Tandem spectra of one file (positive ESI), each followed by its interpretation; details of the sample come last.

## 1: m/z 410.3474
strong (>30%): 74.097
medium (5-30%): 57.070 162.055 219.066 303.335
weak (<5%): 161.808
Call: By mass alone: 74.097 C4H12N+, 57.070 C4H9+. Observed at 4.2 min.

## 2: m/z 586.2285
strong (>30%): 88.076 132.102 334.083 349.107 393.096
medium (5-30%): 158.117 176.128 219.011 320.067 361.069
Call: Ion formula C30H36NO11+; adduct and structure open. Estimated probability 0.99. Observed at 3.5 min.
Peak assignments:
- 88.076 C4H10NO+
- 132.102 C6H14NO2+
- 158.117 C8H16NO2+
- 176.128 C8H18NO3+
- 320.067 C19H12O5+•
- 349.107 C21H17O5+
- 393.096 C22H17O7+

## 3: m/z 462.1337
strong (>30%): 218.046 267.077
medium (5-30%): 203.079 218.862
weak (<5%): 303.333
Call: Formula candidates: C21H24N3O7S+ (score 0.09, explains 74%). Observed at 0.3 min.

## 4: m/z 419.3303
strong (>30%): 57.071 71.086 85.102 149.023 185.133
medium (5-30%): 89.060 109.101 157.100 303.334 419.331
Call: By mass alone: 149.023 C8H5O3+, 109.101 C8H13+, 89.060 C4H9O2+, 85.102 C6H13+, 71.086 C5H11+. Possible markers: 149.023 (phthalate). Observed at 4.4 min.

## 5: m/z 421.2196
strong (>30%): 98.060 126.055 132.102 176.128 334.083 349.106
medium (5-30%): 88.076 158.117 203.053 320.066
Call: By mass alone: 158.117 C8H16NO2+, 132.102 C6H14NO2+, 126.055 C6H8NO2+, 98.060 C5H8NO+, 88.076 C4H10NO+. Observed at 3.7 min.

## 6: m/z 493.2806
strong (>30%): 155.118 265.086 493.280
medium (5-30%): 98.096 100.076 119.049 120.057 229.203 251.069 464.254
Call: [M+H]+ of C28H36N4O4; a weak lead is O=C1C2c3cc(ccc3OC2c2ccc(O)cc2)C2CC(O)=NCCCN1CCCCNCCCN2 or something close to it. Estimated probability 0.52. Observed at 1.6 min.
Peak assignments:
- 98.096 C6H12N+
- 100.076 C5H10NO+
- 119.049 C8H7O+
- 120.057 C8H8O+•
- 155.118 C8H15N2O+
- 229.203 C11H25N4O+
- 251.069 C14H9N3O2+•
- 265.086 C17H13O3+
- 464.254 C27H34N3O4+
- 493.280 C28H37N4O4+ (precursor)
Candidates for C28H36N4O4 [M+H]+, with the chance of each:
- O=C1C2c3cc(ccc3OC2c2ccc(O)cc2)C2CC(O)=NCCCN1CCCCNCCCN2 (30%)
- O=C1CC2NCCCNCCCCN(CCCN1)C(=O)C=Cc1ccc(O)c(c1)Oc1ccc2cc1 (12%)
- O=C1CC2NCCCNCCCCN(CCCN1)C(=O)C1c3c(cccc32)OC1c1ccc(O)cc1 (11%)
- O=C1CC2NCCCCNCCCN(CCCN1)C(=O)C1c3cc2ccc3OC1c1ccc(O)cc1 (6%)
- not listed (41%)

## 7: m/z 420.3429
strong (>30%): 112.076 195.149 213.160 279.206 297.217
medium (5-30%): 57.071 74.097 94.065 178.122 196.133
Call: Formula candidates: C21H46N3O5+ (score 0.41, explains 67%). By mass alone: 112.076 C6H10NO+, 94.065 C6H8N+, 74.097 C4H12N+. Observed at 2.2 min.

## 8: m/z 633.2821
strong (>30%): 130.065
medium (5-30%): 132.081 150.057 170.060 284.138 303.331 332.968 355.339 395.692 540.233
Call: By mass alone: 132.081 C9H10N+, 130.065 C9H8N+. Possible markers: 130.065 (indole methylene). Observed at 2.3 min.

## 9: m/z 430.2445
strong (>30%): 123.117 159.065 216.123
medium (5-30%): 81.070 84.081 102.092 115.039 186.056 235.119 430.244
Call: [M+H]+ of C21H35NO8; a weak lead is COC(=O)CCC(=O)OCCN1C(C)(C)CC(OC(=O)CCC(=O)OC)CC1(C)C or something close to it. Estimated probability 0.53. Observed at 0.3 min.
Peak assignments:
- 81.070 C6H9+
- 84.081 C5H10N+
- 102.092 C5H12NO+
- 115.039 C5H7O3+
- 123.117 C9H15+
- 159.065 C7H11O4+
- 186.056 C11H8NO2+
- 216.123 C10H18NO4+
- 235.119 C10H19O6+
- 430.244 C21H36NO8+ (precursor)
Candidates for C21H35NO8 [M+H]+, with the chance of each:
- COC(=O)CCC(=O)OCCN1C(C)(C)CC(OC(=O)CCC(=O)OC)CC1(C)C (44%)
- not listed (56%)

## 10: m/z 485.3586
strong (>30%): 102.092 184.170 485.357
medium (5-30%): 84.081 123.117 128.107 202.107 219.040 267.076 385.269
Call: [M+H]+ of C26H48N2O6; best candidate, uncertain: CC1(C)CC(OC(=O)CCC(=O)OC2CC(C)(C)N(CCO)C(C)(C)C2)CC(C)(C)N1CCO. Estimated probability 0.69. Observed at 0.4 min.
Peak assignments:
- 84.081 C5H10N+
- 102.092 C5H12NO+
- 123.117 C9H15+
- 128.107 C7H14NO+
- 184.170 C11H22NO+
- 202.107 C9H16NO4+
- 385.269 C20H37N2O5+
- 485.357 C26H49N2O6+ (precursor)
Candidates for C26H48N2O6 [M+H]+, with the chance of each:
- CC1(C)CC(OC(=O)CCC(=O)OC2CC(C)(C)N(CCO)C(C)(C)C2)CC(C)(C)N1CCO (69%)
- CCON1C(C)(C)CC(OC(=O)CCC(=O)OC2CC(C)(C)N(OCC)C(C)(C)C2)CC1(C)C (4%)
- not listed (27%)

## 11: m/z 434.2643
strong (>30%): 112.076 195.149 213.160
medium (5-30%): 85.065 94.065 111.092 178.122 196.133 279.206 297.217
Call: Ion C23H36N3O5+, likely [M+H]+ of C23H35N3O5; structure open. Estimated probability 0.82. Observed at 4.0 min.
Peak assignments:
- 85.065 C5H9O+
- 94.065 C6H8N+
- 111.092 C6H11N2+
- 112.076 C6H10NO+
- 178.122 C11H16NO+
- 195.149 C11H19N2O+
- 196.133 C11H18NO2+
- 213.160 C11H21N2O2+
- 279.206 C16H27N2O2+
- 297.217 C16H29N2O3+

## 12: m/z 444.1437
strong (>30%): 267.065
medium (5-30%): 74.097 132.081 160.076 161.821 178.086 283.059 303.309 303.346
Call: Formula candidates: C26H22NO6+ (score 0.72, explains 64%); C18H26N3O8S+ (score 0.11, explains 74%). The first would be C26H21NO6 as [M+H]+. Assuming C26H22NO6+: fragment formulas: 267.065 C16H11O4+, 178.086 C10H12NO2+, 160.076 C10H10NO+, 132.081 C9H10N+. Observed at 3.9 min.

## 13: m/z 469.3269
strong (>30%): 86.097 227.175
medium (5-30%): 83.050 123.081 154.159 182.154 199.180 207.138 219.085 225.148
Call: Formula candidates: C25H45N2O6+ (score 0.57, explains 77%). Assuming C25H45N2O6+: main product ions: 227.175 C12H23N2O2+, 225.148 C13H21O3+, 207.138 C13H19O2+, 199.180 C11H23N2O+, 182.154 C11H20NO+, 154.159 C10H20N+, 123.081 C8H11O+, 86.097 C5H12N+, 83.050 C5H7O+. Observed at 2.7 min.

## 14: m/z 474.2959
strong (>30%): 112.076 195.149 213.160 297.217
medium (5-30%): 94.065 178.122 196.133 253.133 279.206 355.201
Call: Formula candidates: C26H40N3O5+ (score 0.38, explains 78%). By mass alone: 112.076 C6H10NO+, 94.065 C6H8N+. Observed at 3.7 min.

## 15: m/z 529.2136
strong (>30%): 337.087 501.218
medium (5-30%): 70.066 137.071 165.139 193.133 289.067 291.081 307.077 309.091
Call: By mass alone: 165.139 C10H17N2+, 137.071 C7H9N2O+, 70.066 C4H8N+. Observed at 1.7 min.

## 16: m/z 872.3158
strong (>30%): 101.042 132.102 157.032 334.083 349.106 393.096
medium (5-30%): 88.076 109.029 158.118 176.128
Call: Ion C43H54NO16S+, likely [M+H]+ of C43H53NO16S; structure open. Estimated probability 0.81. Observed at 4.1 min.
Peak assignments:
- 88.076 C4H10NO+
- 101.042 C5H9S+
- 109.029 C6H5O2+
- 132.102 C6H14NO2+
- 157.032 C7H9O2S+
- 158.118 C8H16NO2+
- 176.128 C8H18NO3+
- 334.083 C24H14S+•
- 393.096 C22H17O7+

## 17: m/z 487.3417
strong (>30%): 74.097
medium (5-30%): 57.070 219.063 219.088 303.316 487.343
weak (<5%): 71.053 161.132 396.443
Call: By mass alone: 74.097 C4H12N+, 57.070 C4H9+. Observed at 4.1 min.

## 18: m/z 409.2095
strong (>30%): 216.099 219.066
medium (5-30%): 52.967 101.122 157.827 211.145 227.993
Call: Ion formula probably C22H30N2NaO4+. Estimated probability 0.68. Observed at 1.6 min.
Peak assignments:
- 216.099 C11H15NNaO2+
- 219.066 C12H11O4+

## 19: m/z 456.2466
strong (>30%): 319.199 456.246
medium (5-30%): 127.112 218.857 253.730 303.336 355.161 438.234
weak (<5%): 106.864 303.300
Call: Ion C23H35N3NaO5+, likely [M+Na]+ of C23H35N3O5; structure open. Another ion of the same compound would help confirm this. Estimated probability 0.77. Observed at 3.9 min.
Peak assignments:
- 127.112 C8H15O+
- 319.199 C16H28N2NaO3+
- 456.246 C23H35N3NaO5+ (precursor)

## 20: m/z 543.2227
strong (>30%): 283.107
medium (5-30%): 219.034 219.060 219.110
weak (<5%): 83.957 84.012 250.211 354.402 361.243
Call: Ion formula probably C28H32N4NaO6+. Another ion of the same compound would help confirm this. Estimated probability 0.73. Observed at 0.7 min.
Peak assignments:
- 219.060 C5H12N2NaO6+
- 219.110 C10H16N2NaO2+
- 283.107 C16H15N2O3+

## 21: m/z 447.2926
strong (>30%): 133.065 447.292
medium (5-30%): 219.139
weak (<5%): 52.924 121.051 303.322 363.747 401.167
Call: Formula candidates: C21H44NaO8+ (score 0.21, explains 55%). By mass alone: 133.065 C9H9O+. Observed at 4.3 min.

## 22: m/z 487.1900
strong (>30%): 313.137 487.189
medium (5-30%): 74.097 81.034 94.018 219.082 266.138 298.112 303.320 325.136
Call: By mass alone: 81.034 C5H5O+, 74.097 C4H12N+. Observed at 3.4 min.

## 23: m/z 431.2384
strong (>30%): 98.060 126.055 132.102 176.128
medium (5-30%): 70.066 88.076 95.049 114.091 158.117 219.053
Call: Formula candidates: C20H35N2O8+ (score 0.80, explains 93%). Assuming C20H35N2O8+: peaks explained: 176.128 C8H18NO3+, 158.117 C8H16NO2+, 132.102 C6H14NO2+, 126.055 C6H8NO2+, 114.091 C6H12NO+, 98.060 C5H8NO+, 95.049 C6H7O+, 88.076 C4H10NO+, 70.066 C4H8N+. Observed at 3.7 min.

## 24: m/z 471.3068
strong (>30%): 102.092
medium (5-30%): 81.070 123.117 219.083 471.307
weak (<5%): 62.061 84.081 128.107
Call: Ion formula probably C24H43N2O7+. Estimated probability 0.80. Observed at 3.3 min.
Peak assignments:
- 62.061 C2H8NO+
- 81.070 C6H9+
- 84.081 C5H10N+
- 102.092 C5H12NO+
- 123.117 C9H15+
- 128.107 C7H14NO+
- 471.307 C24H43N2O7+ (precursor)

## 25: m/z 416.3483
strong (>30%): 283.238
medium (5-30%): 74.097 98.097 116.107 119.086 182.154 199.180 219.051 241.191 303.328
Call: By mass alone: 116.107 C6H14NO+, 98.097 C6H12N+, 74.097 C4H12N+. Observed at 3.3 min.

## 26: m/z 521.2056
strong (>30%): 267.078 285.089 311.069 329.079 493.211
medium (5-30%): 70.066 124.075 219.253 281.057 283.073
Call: Losses from the precursor: CO to 493.211. By mass alone: 124.075 C7H10NO+. Observed at 1.7 min.

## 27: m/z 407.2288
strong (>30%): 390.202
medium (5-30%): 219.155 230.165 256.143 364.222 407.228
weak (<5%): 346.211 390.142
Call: Ion formula probably C20H31N4O5+. Estimated probability 0.66. Observed at 2.1 min.
Peak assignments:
- 230.165 C14H20N3+
- 390.202 C20H28N3O5+
- 407.228 C20H31N4O5+ (precursor)

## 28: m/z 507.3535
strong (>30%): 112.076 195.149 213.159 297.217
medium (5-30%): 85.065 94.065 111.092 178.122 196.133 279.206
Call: By mass alone: 112.076 C6H10NO+, 111.092 C6H11N2+, 94.065 C6H8N+, 85.065 C5H9O+. Observed at 4.0 min.

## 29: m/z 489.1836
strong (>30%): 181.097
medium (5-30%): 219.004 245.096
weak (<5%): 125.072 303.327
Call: Ion formula probably C20H33N4O6S2+. Estimated probability 0.76. Observed at 0.4 min.
Peak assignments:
- 181.097 C9H13N2O2+
Candidates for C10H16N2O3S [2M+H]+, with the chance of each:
- Cyclo(L-Pro-OMet), C[S+]([O-])CCC1NC(=O)C2CCCN2C1=O (30%)
- not listed (70%)

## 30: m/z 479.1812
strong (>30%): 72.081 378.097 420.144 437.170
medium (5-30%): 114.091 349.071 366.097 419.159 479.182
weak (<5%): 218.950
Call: Formula candidates: C26H27N2O7+ (score 0.36, explains 79%). By mass alone: 114.091 C6H12NO+, 72.081 C4H10N+. Observed at 3.5 min.

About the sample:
Organism or sample type: Streptomyces sp.
MS platform: Q Exactive HF
Run details: method: high mass range acquisition
Title: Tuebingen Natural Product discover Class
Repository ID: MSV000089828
